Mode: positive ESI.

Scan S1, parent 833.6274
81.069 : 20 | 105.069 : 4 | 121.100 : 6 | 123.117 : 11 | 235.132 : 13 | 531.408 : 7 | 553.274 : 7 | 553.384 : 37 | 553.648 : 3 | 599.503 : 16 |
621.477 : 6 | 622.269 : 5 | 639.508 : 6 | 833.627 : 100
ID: Tentative composition C51H86NaO7+. Elutes at 12.3 min.
Ranked candidates for C51H86O7 [M+Na]+: 0.25 CCC=CCC1C(O)CCC1CC(=O)OCC(COC(=O)CCCCCCCC=CCC=CCCCCC)OC(=O)CCCCCCCC=CCC=CCCCCC; 0.09 CCC=CCC1C(O)CCC1CC(=O)OC(COC(=O)CCCCCCCC=CCC=CCCCCC)COC(=O)CCCCCCCC=CCC=CCCCCC; 0.66 other

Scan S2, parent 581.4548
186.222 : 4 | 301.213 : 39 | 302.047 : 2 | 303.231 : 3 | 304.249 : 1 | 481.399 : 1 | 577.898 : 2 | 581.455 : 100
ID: Ion C36H62NaO4+, likely [M+Na]+ of C36H62O4; structure open. Likely class: Fatty Acyls. This scan alone may not settle the call. Elutes at 10.8 min.
Ranked candidates for C36H62O4 [M+Na]+: 0.18 FAHFA 18:2/18:2, CCCCCC=CCC=CCCCCCCCC(=O)OC(C=CCC=CCCCCC)CCCCCCC(=O)O; 0.09 CCCCCC=CCC=CCCCCCCCC(=O)OC(C=CC=CCCCCCCCC(=O)O)CCCCC; 0.73 other

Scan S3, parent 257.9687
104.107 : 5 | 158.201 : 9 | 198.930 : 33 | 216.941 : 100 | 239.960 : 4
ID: Reads as inorganic or metal-containing ion. This scan alone may not settle the call. Elutes at 13.5 min.

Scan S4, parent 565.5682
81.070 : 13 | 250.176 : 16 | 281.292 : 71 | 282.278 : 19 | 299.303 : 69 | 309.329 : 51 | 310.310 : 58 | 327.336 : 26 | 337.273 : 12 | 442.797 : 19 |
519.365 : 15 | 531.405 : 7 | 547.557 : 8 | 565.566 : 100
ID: Fragments: 299.303 C18H39N2O+, 281.292 C18H37N2+. Ion C36H73N2O2+, likely [M+H]+ of C36H72N2O2; structure open. Elutes at 11.1 min.
Ranked candidates for C36H72N2O2 [M+H]+: 0.48 N-[2-(hexadecanoylamino)ethyl]octadecanamide, CCCCCCCCCCCCCCCCCC(=O)NCCNC(=O)CCCCCCCCCCCCCCC; 0.06 N-[4-(hexadecanoylamino)butyl]hexadecanamide, CCCCCCCCCCCCCCCC(=O)NCCCCNC(=O)CCCCCCCCCCCCCCC; 0.46 other

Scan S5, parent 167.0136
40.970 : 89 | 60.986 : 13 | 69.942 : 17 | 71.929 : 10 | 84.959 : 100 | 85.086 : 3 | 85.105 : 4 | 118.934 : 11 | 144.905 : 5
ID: Reads as inorganic or metal-containing ion. Elutes at 13.4 min.

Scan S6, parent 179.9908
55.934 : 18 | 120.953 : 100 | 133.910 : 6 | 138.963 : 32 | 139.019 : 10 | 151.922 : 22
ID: Reads as inorganic or metal-containing ion. Elutes at 13.5 min.

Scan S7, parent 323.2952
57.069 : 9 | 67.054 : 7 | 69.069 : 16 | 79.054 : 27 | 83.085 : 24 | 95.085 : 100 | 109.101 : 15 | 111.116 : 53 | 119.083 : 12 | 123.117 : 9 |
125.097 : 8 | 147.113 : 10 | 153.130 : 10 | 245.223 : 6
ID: Probably FA 21:2, C21H38O2, as [M+H]+. Elutes at 10.1 min.

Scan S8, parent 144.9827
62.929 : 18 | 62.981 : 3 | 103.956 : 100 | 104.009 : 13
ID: Reads as inorganic or metal-containing ion. Elutes at 13.5 min.

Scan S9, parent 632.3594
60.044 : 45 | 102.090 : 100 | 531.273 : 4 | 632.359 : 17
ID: Small ions: 60.044 C2H6NO+. Ranked ion formulas (unconfirmed): C38H50NO7+ (score 0.13, explains 81%). Elutes at 9.6 min.

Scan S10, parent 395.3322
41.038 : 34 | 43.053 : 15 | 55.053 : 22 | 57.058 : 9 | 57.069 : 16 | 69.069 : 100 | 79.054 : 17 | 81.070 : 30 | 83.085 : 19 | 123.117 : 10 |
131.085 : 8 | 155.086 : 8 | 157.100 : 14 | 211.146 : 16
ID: Fragments: 69.069 C5H9+, 41.038 C3H5+. Ion C28H43O+, likely [M+H]+ of C28H42O; structure open. Elutes at 10.3 min.
Ranked candidates: 0.30 CC(C)C(C)C=CC(C)C1CC=C2C3=C(CCC21C)C1(C)CCC(O)CC1=CC3 as [M+H]+; 0.08 Cc1c2c(cc3c1CCC1(C)C3CCC1C(C)C=CC(C)C(C)C)CC(O)CC2 as [M+H]+; 0.05 Cerevisterol, CC(C)C(C)C=CC(C)C1CCC2C3=CC(O)C4(O)CC(O)CCC4(C)C3CCC21C as [M+H-2H2O]+; 0.57 other

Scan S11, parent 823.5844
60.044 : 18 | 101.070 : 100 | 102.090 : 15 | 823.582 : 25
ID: Small ions: 101.070 C4H9N2O+, 60.044 C2H6NO+. Elutes at 11.2 min.

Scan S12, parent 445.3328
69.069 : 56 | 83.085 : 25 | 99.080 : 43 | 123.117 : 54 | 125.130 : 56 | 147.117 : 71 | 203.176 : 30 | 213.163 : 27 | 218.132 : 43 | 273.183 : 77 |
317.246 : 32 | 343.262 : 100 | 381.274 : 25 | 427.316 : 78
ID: Ion C28H45O4+, likely [M+H]+ of C28H44O4; structure open. Elutes at 11.0 min.
Ranked candidates for C28H44O4 [M+H]+: 0.24 3beta,5alpha,9alpha-trihydroxyergosta-7,22-dien-6-one, CC(C)C(C)C=CC(C)C1CCC2C3=CC(=O)C4(O)CC(O)CCC4(C)C3(O)CCC21C; 0.16 CC(C)C(C)C=CC(C)C1CCC2C3=CC(O)C45CC(O)CCC4(C)C3(CCC21C)OO5; 0.05 CC(C)C(C)C=CC(C)C1CCC2C1(C)CCC21C(=O)C2(C)CCC(O)CC2(O)C1C=O; 0.04 CC(C)C(C)C=CC(C)C1CCC2C3(CCC12C)CC(=O)C1(O)CC(O)CCC1(C)C3=O; 0.51 other

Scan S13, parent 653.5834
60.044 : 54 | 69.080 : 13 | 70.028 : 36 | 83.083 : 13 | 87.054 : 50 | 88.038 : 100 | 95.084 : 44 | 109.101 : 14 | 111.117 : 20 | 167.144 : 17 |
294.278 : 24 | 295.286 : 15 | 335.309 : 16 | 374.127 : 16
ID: Small ions: 88.038 C3H6NO2+, 87.054 C3H7N2O+, 60.044 C2H6NO+. Ranked ion formulas (unconfirmed): C39H77N2O5+ (score 0.23, explains 73%). Elutes at 9.5 min.

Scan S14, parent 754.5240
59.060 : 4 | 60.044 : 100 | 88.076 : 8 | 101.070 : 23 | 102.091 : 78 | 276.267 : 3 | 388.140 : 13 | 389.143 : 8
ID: Small ions: 101.070 C4H9N2O+, 88.076 C4H10NO+, 60.044 C2H6NO+. Elutes at 10.6 min.

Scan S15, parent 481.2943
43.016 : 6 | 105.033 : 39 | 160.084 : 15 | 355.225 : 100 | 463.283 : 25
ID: No confident match or formula. Elutes at 10.4 min.

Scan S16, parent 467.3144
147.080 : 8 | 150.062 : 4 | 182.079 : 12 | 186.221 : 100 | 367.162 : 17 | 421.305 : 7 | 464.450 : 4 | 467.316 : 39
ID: Ranked ion formulas (unconfirmed): C25H43N2O6+ (score 0.68, explains 80%). Top candidate: [M+H]+ of C25H42N2O6. Elutes at 10.7 min.

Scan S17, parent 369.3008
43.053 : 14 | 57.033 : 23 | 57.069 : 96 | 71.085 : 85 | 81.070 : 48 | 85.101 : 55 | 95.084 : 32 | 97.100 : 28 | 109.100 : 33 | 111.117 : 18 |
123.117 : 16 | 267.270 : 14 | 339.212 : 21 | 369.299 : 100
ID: Ion C22H41O4+, likely [M+H]+ of C22H40O4; structure open. Elutes at 9.7 min.
Ranked candidates for C22H40O4 [M+H]+: 0.27 [(3S)-2-oxooxolan-3-yl] octadecanoate, CCCCCCCCCCCCCCCCCC(=O)OC1CCOC1=O; 0.73 other

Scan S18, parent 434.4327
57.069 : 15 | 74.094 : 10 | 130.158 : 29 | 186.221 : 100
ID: Small ions: 130.158 C8H20N+, 57.069 C4H9+. Elutes at 12.4 min.

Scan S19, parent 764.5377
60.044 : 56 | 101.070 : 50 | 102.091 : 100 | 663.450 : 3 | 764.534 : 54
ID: Small ions: 101.070 C4H9N2O+, 60.044 C2H6NO+. Elutes at 11.5 min.

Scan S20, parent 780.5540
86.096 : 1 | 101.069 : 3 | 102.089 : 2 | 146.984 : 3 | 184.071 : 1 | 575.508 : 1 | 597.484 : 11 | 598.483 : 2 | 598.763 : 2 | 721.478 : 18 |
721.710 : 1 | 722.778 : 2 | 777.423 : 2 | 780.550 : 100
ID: Mass differences fit C3H9N to 721.478. Tentative composition C42H80NNaO8P+. Likely class: Glycerophospholipids. This scan alone may not settle the call. Elutes at 10.6 min.

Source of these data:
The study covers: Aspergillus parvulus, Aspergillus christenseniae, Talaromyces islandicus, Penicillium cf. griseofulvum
Instrument: 6545 Q-TOF LC/MS
Project: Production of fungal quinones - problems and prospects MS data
